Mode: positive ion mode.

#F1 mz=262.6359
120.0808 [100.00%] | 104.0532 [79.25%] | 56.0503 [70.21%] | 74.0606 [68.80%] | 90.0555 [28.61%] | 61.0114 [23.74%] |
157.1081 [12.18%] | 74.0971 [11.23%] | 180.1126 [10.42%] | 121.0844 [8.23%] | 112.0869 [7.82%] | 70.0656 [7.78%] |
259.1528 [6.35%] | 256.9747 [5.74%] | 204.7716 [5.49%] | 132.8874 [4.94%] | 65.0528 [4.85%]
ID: By mass alone: 56.0503 C3H6N+. RT = 1.6 min

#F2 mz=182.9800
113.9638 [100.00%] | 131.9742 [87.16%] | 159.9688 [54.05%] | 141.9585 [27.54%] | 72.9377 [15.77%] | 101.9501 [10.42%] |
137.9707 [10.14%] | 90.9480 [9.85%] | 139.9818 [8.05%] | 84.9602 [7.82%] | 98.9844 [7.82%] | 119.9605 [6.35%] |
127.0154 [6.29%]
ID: Likely inorganic or metal-containing ion. RT = 2.0 min

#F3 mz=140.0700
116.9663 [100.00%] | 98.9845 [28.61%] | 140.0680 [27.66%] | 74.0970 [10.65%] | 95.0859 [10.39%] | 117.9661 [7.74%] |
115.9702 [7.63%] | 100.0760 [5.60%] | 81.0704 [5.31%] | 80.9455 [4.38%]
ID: By mass alone: 100.0760 C5H10NO+, 81.0704 C6H9+, 74.0970 C4H12N+. RT = 2.5 min

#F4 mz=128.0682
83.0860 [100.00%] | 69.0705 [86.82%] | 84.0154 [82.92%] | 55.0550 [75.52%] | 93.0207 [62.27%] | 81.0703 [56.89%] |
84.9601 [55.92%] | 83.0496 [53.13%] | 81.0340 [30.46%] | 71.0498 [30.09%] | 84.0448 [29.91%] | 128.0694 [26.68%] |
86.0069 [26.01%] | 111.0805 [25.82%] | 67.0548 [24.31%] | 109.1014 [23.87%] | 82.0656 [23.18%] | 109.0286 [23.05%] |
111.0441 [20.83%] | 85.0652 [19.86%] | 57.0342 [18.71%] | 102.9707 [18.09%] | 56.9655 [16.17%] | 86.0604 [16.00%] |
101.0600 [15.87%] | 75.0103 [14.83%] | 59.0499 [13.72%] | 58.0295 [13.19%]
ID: Ion formula C4H11NNaO2+; adduct and structure open. This ion alone may not settle the call. Much of the strong signal is not assigned to this ion. RT = 2.5 min

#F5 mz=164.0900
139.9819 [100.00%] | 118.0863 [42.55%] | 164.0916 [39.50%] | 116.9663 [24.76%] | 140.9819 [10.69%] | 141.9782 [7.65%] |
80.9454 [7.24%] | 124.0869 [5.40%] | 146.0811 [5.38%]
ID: Mass differences fit CH2O2 to 118.0863. By mass alone: 146.0811 C6H12NO3+, 118.0863 C5H12NO2+. RT = 2.8 min

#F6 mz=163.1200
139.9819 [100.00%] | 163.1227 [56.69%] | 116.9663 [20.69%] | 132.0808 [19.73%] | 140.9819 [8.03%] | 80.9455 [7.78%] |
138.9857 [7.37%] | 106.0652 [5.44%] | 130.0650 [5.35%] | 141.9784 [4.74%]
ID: Likely inorganic or metal-containing ion. RT = 3.0 min

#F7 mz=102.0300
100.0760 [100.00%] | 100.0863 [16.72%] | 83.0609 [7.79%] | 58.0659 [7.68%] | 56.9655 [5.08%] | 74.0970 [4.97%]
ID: Unassigned. RT = 3.0 min

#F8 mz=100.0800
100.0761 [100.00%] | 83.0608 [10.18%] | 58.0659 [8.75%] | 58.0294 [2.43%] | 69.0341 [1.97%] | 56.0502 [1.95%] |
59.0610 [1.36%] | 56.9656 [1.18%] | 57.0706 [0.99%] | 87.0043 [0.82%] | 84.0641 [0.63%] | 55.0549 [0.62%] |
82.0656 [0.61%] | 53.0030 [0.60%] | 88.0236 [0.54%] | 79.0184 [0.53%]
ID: No annotation. RT = 3.0 min

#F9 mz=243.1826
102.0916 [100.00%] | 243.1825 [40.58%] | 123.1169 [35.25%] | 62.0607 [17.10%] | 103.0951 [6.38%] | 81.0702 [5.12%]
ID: By mass alone: 123.1169 C9H15+, 102.0916 C5H12NO+, 81.0702 C6H9+, 62.0607 C2H8NO+. RT = 3.2 min

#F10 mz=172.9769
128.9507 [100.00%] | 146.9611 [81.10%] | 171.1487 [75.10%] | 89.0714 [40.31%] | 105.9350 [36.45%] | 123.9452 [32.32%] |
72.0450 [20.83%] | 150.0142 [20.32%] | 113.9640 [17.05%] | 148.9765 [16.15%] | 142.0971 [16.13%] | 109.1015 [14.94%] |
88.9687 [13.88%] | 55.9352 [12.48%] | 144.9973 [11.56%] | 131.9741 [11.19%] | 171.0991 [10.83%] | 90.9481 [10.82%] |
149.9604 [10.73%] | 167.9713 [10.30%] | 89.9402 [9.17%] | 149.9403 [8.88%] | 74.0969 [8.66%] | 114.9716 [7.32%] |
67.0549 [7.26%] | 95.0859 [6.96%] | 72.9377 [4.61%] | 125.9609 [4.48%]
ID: Unassigned. RT = 3.2 min

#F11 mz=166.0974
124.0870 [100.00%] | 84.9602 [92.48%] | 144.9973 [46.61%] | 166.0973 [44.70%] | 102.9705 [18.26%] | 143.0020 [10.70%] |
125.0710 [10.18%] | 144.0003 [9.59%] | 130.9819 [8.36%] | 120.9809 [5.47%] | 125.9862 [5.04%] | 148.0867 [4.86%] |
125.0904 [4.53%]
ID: Tentative composition C8H12N3O+. This scan alone may not settle the call. Much of the strong signal is not assigned to this ion. RT = 3.3 min

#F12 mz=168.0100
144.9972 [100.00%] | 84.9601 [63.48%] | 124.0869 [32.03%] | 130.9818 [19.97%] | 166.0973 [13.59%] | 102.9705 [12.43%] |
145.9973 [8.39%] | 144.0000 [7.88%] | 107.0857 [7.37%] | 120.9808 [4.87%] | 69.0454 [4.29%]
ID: No annotation. RT = 3.3 min

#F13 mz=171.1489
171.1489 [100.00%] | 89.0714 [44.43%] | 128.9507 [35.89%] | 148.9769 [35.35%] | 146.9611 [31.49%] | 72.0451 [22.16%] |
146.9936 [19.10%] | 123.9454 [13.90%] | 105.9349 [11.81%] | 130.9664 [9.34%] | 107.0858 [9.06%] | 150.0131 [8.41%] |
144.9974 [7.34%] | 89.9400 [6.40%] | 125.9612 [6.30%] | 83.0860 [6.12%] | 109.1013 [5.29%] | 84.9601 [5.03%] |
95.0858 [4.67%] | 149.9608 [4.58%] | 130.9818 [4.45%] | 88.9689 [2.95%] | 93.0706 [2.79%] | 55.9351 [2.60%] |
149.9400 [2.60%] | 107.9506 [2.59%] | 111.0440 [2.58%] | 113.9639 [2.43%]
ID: C9H19N2O+; most likely C9H18N2O as [M+H]+. No structure assigned. RT = 3.4 min

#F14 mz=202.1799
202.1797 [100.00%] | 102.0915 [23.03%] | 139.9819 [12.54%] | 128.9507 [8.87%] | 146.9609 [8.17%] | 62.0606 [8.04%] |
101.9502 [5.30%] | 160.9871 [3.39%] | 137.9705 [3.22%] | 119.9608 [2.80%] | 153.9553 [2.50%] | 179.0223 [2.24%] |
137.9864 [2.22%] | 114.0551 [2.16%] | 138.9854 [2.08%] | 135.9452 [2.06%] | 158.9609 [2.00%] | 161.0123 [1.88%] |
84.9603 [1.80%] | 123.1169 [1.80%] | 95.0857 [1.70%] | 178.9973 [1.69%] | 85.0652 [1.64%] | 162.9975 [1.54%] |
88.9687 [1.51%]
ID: Tentative composition C11H24NO2+. RT = 3.8 min

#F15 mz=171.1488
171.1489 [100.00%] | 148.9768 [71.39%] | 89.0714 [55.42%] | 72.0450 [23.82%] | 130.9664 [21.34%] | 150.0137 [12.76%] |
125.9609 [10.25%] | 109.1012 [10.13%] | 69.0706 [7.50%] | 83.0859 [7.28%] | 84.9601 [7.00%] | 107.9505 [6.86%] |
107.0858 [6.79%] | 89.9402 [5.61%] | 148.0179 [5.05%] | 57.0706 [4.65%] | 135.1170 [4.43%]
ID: Tentative composition C9H19N2O+. RT = 4.0 min

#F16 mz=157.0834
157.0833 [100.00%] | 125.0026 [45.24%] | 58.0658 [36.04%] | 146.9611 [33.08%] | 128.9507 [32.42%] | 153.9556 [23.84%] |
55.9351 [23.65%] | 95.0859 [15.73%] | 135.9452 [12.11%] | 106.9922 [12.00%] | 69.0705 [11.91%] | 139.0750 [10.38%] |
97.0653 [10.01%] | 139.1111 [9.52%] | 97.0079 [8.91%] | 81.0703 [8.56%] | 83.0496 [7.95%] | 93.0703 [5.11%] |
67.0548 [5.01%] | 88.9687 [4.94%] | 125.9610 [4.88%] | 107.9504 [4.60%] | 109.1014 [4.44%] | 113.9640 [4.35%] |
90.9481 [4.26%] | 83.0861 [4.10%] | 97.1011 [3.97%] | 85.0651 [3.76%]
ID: Tentative composition C6H14NaO3+. The call may need more than this one scan. Much of the strong signal is not assigned to this ion. RT = 4.3 min

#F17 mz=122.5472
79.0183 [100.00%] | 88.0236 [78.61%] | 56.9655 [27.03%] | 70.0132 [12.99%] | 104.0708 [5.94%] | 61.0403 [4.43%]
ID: Unknown. RT = 4.5 min

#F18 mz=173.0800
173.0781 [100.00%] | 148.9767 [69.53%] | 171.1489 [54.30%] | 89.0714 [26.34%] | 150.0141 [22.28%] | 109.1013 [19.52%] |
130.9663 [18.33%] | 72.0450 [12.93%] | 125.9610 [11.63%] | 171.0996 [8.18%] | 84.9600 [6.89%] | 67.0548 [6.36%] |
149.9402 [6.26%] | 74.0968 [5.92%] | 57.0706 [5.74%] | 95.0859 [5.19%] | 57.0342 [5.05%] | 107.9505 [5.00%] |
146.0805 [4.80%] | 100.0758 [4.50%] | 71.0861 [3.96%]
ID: By mass alone: 100.0758 C5H10NO+, 95.0859 C7H11+, 67.0548 C5H7+, 57.0706 C4H9+, 57.0342 C3H5O+. RT = 5.5 min

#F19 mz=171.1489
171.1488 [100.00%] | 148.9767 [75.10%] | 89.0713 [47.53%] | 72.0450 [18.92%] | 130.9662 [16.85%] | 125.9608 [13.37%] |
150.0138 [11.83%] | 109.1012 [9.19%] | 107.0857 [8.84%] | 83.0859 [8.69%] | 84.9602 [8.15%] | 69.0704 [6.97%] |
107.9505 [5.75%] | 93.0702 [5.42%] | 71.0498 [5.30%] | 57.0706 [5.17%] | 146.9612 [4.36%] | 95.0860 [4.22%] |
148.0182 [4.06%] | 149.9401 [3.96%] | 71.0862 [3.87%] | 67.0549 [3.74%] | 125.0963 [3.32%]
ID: Main product ions: 109.1012 C8H13+, 89.0713 C3H9N2O+, 72.0450 C3H6NO+. Ion formula C9H19N2O+; adduct and structure open. RT = 6.0 min

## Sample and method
Acquired on: Q Exactive
Preparation in this study: Purified compounds analysed on a Q Exactive mass spectrometer.
This injection: method: Q Exactive; run type: standard; material: cyclotheonamide
Data set: Theonella swinhoei standards
Repository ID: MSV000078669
